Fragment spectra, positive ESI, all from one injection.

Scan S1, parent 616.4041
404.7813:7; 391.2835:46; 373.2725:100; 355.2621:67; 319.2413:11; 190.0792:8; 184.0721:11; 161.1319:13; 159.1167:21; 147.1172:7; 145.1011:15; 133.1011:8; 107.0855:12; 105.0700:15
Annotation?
Small ions: 161.1319 C12H17+, 159.1167 C12H15+, 147.1172 C11H15+, 145.1011 C11H13+, 133.1011 C10H13+, 107.0855 C8H11+, 105.0700 C8H9+. Observed at 315 s.

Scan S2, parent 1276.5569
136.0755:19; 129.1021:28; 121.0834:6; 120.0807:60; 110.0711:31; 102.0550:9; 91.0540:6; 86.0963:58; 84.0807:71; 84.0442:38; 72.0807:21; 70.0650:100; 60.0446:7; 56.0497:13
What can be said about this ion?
Small ions: 136.0755 C8H10NO+, 129.1021 C6H13N2O+, 120.0807 C8H10N+, 110.0711 C5H8N3+, 102.0550 C4H8NO2+, 91.0540 C7H7+, 86.0963 C5H12N+, 84.0807 C5H10N+, 84.0442 C4H6NO+, 72.0807 C4H10N+, 70.0650 C4H8N+, 60.0446 C2H6NO+, 56.0497 C3H6N+. Commonly read as 136.0755 (tyrosine immonium), 120.0807 (phenylalanine immonium), 110.0711 (histidine immonium), though other structures fit. Observed at 294 s.

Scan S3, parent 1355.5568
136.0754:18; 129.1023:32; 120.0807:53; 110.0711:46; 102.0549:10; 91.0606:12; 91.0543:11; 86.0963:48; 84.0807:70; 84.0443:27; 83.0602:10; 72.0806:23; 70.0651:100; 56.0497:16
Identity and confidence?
Small ions: 136.0754 C8H10NO+, 129.1023 C6H13N2O+, 120.0807 C8H10N+, 110.0711 C5H8N3+, 102.0549 C4H8NO2+, 91.0543 C7H7+, 86.0963 C5H12N+, 84.0807 C5H10N+, 84.0443 C4H6NO+, 83.0602 C4H7N2+, 72.0806 C4H10N+, 70.0651 C4H8N+, 56.0497 C3H6N+. Commonly read as 136.0754 (tyrosine immonium), 120.0807 (phenylalanine immonium), 110.0711 (histidine immonium), though other structures fit. Observed at 295 s.

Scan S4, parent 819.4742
535.9996:3; 421.2311:100 "C18H39NaO7P+"; 321.1443:10 "C12H27NaO6P+"; 300.2054:3; 284.1624:3; 221.0555:3; 206.9517:3; 146.9819:14; 134.1626:3; 103.1169:3; 85.9136:2; 83.9840:2
Annotation?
Best ion formula, uncertain: C36H78NaO14P2+. Estimated probability 0.82. Observed at 459 s.

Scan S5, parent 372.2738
295.1907:37 "C17H27O4+ (loss of C3H11NO)"; 277.1795:100 "C17H25O3+ (loss of C3H13NO2)"; 269.2662:8; 268.2632:10 "C17H34NO+ (loss of C3H4O4)"; 249.1853:4; 203.1789:5 "C15H23+ (loss of C5H15NO5)"; 180.7903:3; 149.0967:5 "C10H13O+"; 137.0596:38 "C8H9O2+"; 115.0865:7; 111.0442:5 "C6H7O2+"; 85.0285:7 "C4H5O2+"; 81.0699:7 "C6H9+"
Identity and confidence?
Best ion formula, uncertain: C20H38NO5+. Estimated probability 0.62. Observed at 408 s.

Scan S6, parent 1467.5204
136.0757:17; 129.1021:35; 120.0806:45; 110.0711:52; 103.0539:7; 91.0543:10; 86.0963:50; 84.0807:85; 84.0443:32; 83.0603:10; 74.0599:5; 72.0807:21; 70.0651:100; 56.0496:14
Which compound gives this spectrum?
Small ions: 136.0757 C8H10NO+, 129.1021 C6H13N2O+, 120.0806 C8H10N+, 110.0711 C5H8N3+, 103.0539 C8H7+, 91.0543 C7H7+, 86.0963 C5H12N+, 84.0807 C5H10N+, 84.0443 C4H6NO+, 83.0603 C4H7N2+, 74.0599 C3H8NO+, 72.0807 C4H10N+, 70.0651 C4H8N+, 56.0496 C3H6N+. Commonly read as 136.0757 (tyrosine immonium), 120.0806 (phenylalanine immonium), 110.0711 (histidine immonium), though other structures fit. Observed at 294 s.

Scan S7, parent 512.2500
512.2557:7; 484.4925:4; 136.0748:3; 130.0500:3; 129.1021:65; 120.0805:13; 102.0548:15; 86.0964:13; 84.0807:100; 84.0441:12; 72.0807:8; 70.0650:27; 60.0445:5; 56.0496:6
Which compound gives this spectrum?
Small ions: 129.1021 C6H13N2O+, 120.0805 C8H10N+, 102.0548 C4H8NO2+, 86.0964 C5H12N+, 84.0807 C5H10N+, 84.0441 C4H6NO+, 72.0807 C4H10N+, 70.0650 C4H8N+, 56.0496 C3H6N+. Commonly read as 84.0807 (lysine or pipecolate immonium), 70.0650 (proline immonium), though other structures fit. Candidate ion formulas, none certain: C26H34N5O6+ (score 0.11, explains 94%). Observed at 212 s.

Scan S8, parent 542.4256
542.4254:9 "C27H60NO9+ (precursor)"; 525.3987:16 "C27H57O9+ (loss of NH3)"; 371.2275:8 "C16H35O9+ (loss of C11H25N)"; 327.2040:7; 287.2560:6; 243.2315:10 "C15H31O2+"; 221.1381:5 "C10H21O5+"; 199.2056:6 "C13H27O+"; 177.1118:28 "C8H17O4+"; 133.0858:69 "C6H13O3+"; 89.0596:100 "C4H9O2+"; 85.1011:39 "C6H13+"; 71.0855:42 "C5H11+"; 57.0701:52 "C4H9+"
Best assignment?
[M+NH4]+ of C27H56O9; a weak lead is CCCCCCCCCCCOCCOCCOCCOCCOCCOCCOCCOCCO or something close to it. Estimated probability 0.60. Observed at 479 s.
Possible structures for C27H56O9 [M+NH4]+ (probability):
CCCCCCCCCCCOCCOCCOCCOCCOCCOCCOCCOCCO 60%
none of these 40%

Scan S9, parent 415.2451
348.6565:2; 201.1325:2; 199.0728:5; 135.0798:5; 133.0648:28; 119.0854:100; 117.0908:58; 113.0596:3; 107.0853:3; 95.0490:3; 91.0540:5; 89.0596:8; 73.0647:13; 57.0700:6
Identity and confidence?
Candidate ion formulas, none certain: C18H40O8P+ (score 0.60, explains 84%); C23H36NaO5+ (score 0.10, explains 84%). Top candidate: [M+H]+ of C18H39O8P. Under C18H40O8P+: assigned ions: 199.0728 C6H16O5P+, 135.0798 C9H11O+, 133.0648 C9H9O+, 119.0854 C9H11+, 117.0908 C6H13O2+, 91.0540 C7H7+, 89.0596 C4H9O2+, 73.0647 C4H9O+, 57.0700 C4H9+. Observed at 419 s.

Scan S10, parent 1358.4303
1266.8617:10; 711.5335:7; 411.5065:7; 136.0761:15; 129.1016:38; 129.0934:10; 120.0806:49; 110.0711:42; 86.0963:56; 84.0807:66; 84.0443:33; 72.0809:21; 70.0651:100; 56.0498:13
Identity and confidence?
Small ions: 136.0761 C8H10NO+, 120.0806 C8H10N+, 110.0711 C5H8N3+, 86.0963 C5H12N+, 84.0807 C5H10N+, 84.0443 C4H6NO+, 72.0809 C4H10N+, 70.0651 C4H8N+, 56.0498 C3H6N+. Commonly read as 120.0806 (phenylalanine immonium), 110.0711 (histidine immonium), 86.0963 (leucine or isoleucine immonium), though other structures fit. Observed at 292 s.

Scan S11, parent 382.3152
365.2890:35 "C19H41O6+ (loss of NH3)"; 239.1484:27 "C10H23O6+ (loss of C9H21N)"; 215.2012:5; 177.1131:12; 133.0858:50 "C6H13O3+"; 107.0708:5 "C4H11O3+"; 89.0596:100 "C4H9O2+"; 85.1010:23 "C6H13+"; 85.0970:4; 71.0854:43 "C5H11+"; 71.0148:5; 57.0702:23 "C4H9+"
What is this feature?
[M+NH4]+ of C19H40O6; a weak lead is 3,6,9,12,15-Pentaoxatetracosan-1-ol, CCCCCCCCCOCCOCCOCCOCCOCCO or something close to it. Estimated probability 0.51. Observed at 435 s.
Possible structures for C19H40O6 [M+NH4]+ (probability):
3,6,9,12,15-Pentaoxatetracosan-1-ol, CCCCCCCCCOCCOCCOCCOCCOCCO 37%
CCC(C)CCCCCOCCOCCOCCOCCOCCO 7%
CCCCCCC(C)COCCOCCOCCOCCOCCO 7%
CCCC(C)CCCCOCCOCCOCCOCCOCCO 5%
CCCCCC(C)CCOCCOCCOCCOCCOCCO 5%
none of these 39%

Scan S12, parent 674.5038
459.2776:6 "C20H43O11+"; 243.2315:9 "C15H31O2+"; 199.2047:5 "C13H27O+"; 177.1119:24 "C8H17O4+"; 175.0962:6 "C8H15O4+"; 133.0857:57 "C6H13O3+"; 117.0908:6 "C6H13O2+"; 89.0596:100 "C4H9O2+"; 87.0439:11 "C4H7O2+"; 85.1011:32 "C6H13+"; 73.0648:6 "C4H9O+"; 71.0854:38 "C5H11+"; 59.0492:8 "C3H7O+"; 57.0700:49 "C4H9+"
Annotation?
[M+NH4]+ of C33H68O12; a weak lead is CCCCCCCCCCCOCCOCCOCCOCCOCCOCCOCCOCCOCCOCCOCCO or something close to it. Estimated probability 0.64. Observed at 476 s.
Possible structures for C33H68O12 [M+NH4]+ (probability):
CCCCCCCCCCCOCCOCCOCCOCCOCCOCCOCCOCCOCCOCCOCCO 64%
none of these 36%

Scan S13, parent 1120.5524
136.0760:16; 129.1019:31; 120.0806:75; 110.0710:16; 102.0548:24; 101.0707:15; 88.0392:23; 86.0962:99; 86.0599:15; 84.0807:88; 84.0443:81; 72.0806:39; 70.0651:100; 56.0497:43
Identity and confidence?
Small ions: 136.0760 C8H10NO+, 129.1019 C6H13N2O+, 120.0806 C8H10N+, 110.0710 C5H8N3+, 102.0548 C4H8NO2+, 101.0707 C4H9N2O+, 88.0392 C3H6NO2+, 86.0962 C5H12N+, 86.0599 C4H8NO+, 84.0807 C5H10N+, 84.0443 C4H6NO+, 72.0806 C4H10N+, 70.0651 C4H8N+, 56.0497 C3H6N+. Commonly read as 136.0760 (tyrosine immonium), 120.0806 (phenylalanine immonium), 110.0710 (histidine immonium), though other structures fit. Observed at 320 s.

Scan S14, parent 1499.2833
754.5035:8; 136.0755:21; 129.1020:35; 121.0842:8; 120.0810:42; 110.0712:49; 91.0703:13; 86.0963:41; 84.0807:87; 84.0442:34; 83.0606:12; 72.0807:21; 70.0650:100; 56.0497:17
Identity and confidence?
Small ions: 136.0755 C8H10NO+, 129.1020 C6H13N2O+, 120.0810 C8H10N+, 110.0712 C5H8N3+, 86.0963 C5H12N+, 84.0807 C5H10N+, 84.0442 C4H6NO+, 83.0606 C4H7N2+, 72.0807 C4H10N+, 70.0650 C4H8N+, 56.0497 C3H6N+. Commonly read as 136.0755 (tyrosine immonium), 120.0810 (phenylalanine immonium), 110.0712 (histidine immonium), though other structures fit. Observed at 296 s.

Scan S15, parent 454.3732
437.3463:27 "C23H49O7+ (loss of NH3)"; 283.1742:16 "C12H27O7+ (loss of C11H25N)"; 243.2312:9 "C15H31O2+"; 239.1489:12 "C10H23O6+"; 199.2056:7 "C13H27O+"; 177.1122:15 "C8H17O4+"; 133.0858:50 "C6H13O3+"; 99.1172:6 "C7H15+"; 89.0596:100 "C4H9O2+"; 85.1011:41 "C6H13+"; 73.0649:6 "C4H9O+"; 71.0855:49 "C5H11+"; 59.0493:6 "C3H7O+"; 57.0700:62 "C4H9+"
Best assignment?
[M+NH4]+ of C23H48O7; a weak lead is CCCCCCCCCCCOCCOCCOCCOCCOCCOCCO or something close to it. Class: Organooxygen compounds. Estimated probability 0.66. Observed at 478 s.
Possible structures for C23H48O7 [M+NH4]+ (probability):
CCCCCCCCCCCOCCOCCOCCOCCOCCOCCO 66%
none of these 34%

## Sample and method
Organism: Mus musculus
Acquired on: Q Exactive
Study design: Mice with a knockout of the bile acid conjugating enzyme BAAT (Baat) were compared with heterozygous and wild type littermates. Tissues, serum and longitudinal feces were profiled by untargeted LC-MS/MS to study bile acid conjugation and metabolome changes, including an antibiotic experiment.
Extract: 70% methanol
Material: jejunum
Genotype: wild type
Dataset: BAAT knockout mouse metabolome
